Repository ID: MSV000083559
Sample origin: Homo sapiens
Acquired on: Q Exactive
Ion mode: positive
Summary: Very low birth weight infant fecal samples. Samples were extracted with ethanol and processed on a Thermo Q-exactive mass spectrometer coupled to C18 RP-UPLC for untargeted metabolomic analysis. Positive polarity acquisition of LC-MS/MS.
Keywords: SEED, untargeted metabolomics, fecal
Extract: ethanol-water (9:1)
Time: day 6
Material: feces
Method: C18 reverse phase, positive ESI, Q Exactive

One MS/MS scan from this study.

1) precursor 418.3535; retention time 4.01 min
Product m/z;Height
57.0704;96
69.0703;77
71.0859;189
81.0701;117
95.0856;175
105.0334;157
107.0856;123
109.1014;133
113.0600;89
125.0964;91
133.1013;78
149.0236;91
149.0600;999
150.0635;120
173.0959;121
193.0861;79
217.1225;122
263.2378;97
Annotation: Tentative composition C23H48NO5+. This ion alone may not settle the call. (p = 0.67).
Annotated peaks: 173.0959: C12H13O+; 149.0600: C9H9O2+; 133.1013: C10H13+; 125.0964: C8H13O+; 113.0600: C6H9O2+; 109.1014: C8H13+; 107.0856: C8H11+; 105.0334: C7H5O+; 95.0856: C7H11+; 81.0701: C6H9+; 71.0859: C5H11+; 69.0703: C5H9+; 57.0704: C4H9+
